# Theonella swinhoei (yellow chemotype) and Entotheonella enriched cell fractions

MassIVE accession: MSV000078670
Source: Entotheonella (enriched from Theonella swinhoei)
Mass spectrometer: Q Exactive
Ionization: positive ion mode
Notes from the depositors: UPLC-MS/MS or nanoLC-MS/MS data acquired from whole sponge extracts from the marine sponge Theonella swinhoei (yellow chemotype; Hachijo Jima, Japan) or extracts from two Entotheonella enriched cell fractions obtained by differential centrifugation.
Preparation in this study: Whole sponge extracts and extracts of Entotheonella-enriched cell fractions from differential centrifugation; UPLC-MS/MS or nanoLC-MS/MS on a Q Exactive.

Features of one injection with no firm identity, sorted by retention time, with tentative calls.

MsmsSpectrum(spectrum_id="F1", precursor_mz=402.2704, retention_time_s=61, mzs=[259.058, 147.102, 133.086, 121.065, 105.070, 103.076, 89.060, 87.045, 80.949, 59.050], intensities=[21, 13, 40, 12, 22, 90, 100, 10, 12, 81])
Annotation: By mass alone: 121.065 C8H9O+, 105.070 C8H9+, 103.076 C5H11O2+, 89.060 C4H9O2+, 87.045 C4H7O2+, 59.050 C3H7O+. Possible markers: 89.060 (polyethylene glycol unit). Formula: undetermined. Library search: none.

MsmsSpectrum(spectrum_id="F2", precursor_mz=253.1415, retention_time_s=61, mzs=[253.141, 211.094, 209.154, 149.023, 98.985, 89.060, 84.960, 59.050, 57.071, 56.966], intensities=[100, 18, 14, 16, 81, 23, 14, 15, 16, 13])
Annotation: By mass alone: 89.060 C4H9O2+, 59.050 C3H7O+. Possible markers: 89.060 (polyethylene glycol unit). Formula: undetermined. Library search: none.

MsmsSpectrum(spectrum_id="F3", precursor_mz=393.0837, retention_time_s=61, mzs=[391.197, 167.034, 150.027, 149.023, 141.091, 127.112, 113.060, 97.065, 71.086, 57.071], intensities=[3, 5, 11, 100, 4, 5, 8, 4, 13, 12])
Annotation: By mass alone: 113.060 C6H9O2+, 71.086 C5H11+. Formula: undetermined. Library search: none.

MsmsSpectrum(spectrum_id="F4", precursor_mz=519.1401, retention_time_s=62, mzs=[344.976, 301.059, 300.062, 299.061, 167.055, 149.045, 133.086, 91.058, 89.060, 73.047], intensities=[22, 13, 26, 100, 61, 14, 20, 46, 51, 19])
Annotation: Likely siloxane background ion.

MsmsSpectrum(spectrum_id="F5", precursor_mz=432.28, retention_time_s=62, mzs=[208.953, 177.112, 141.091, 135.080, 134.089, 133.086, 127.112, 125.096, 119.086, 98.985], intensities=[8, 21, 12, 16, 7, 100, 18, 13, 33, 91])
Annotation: By mass alone: 127.112 C8H15O+, 119.086 C9H11+. Formula: undetermined. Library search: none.

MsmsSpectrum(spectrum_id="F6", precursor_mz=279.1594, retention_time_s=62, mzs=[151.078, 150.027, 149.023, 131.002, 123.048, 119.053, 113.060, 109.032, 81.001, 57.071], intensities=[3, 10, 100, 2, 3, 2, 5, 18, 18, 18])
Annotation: Formula: undetermined. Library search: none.

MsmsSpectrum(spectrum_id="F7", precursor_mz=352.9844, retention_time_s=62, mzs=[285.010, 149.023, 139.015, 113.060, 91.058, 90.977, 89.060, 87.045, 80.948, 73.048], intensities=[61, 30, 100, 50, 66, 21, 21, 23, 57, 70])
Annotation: By mass alone: 113.060 C6H9O2+, 89.060 C4H9O2+, 87.045 C4H7O2+. Possible markers: 89.060 (polyethylene glycol unit). Formula: undetermined. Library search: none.

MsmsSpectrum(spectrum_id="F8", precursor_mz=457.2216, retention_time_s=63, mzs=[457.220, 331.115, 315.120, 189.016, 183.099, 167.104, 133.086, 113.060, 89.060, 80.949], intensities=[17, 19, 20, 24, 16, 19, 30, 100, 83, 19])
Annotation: By mass alone: 113.060 C6H9O2+, 89.060 C4H9O2+. Possible markers: 89.060 (polyethylene glycol unit). Formula: undetermined. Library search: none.

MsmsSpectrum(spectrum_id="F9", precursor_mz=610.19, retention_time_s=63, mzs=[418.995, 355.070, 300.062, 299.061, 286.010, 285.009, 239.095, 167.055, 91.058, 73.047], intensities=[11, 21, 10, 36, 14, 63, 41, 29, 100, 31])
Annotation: Likely siloxane background ion.

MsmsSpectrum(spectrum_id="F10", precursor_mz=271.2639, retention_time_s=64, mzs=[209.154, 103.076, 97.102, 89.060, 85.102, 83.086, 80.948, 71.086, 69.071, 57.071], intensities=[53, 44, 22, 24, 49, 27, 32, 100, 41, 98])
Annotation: By mass alone: 103.076 C5H11O2+, 97.102 C7H13+, 89.060 C4H9O2+, 85.102 C6H13+, 83.086 C6H11+, 71.086 C5H11+, 69.071 C5H9+, 57.071 C4H9+. Possible markers: 89.060 (polyethylene glycol unit). Formula: undetermined. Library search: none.

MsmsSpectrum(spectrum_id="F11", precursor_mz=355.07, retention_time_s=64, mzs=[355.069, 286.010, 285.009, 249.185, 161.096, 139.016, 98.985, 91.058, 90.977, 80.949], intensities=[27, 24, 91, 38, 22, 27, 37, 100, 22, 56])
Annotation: Formula: undetermined. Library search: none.

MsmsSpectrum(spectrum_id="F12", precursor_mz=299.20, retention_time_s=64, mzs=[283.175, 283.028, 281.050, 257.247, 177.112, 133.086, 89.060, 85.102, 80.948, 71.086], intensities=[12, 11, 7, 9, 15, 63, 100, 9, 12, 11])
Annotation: By mass alone: 89.060 C4H9O2+, 85.102 C6H13+, 71.086 C5H11+. Possible markers: 89.060 (polyethylene glycol unit). Formula: undetermined. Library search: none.

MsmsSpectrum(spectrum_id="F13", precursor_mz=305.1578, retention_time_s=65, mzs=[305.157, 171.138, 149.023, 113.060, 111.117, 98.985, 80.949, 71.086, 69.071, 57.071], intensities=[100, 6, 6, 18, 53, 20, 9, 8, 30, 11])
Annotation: By mass alone: 113.060 C6H9O2+, 111.117 C8H15+, 71.086 C5H11+, 69.071 C5H9+, 57.071 C4H9+. Formula: undetermined. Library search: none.

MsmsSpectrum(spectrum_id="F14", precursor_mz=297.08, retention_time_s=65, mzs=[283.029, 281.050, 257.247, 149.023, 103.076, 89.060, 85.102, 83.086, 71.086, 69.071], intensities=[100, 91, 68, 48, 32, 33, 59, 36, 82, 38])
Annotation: By mass alone: 103.076 C5H11O2+, 89.060 C4H9O2+, 85.102 C6H13+, 83.086 C6H11+, 71.086 C5H11+, 69.071 C5H9+. Possible markers: 89.060 (polyethylene glycol unit). Formula: undetermined. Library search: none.

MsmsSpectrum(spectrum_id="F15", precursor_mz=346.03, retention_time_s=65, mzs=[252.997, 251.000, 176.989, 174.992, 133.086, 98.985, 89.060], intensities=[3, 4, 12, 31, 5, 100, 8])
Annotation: By mass alone: 89.060 C4H9O2+. Formula: undetermined. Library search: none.
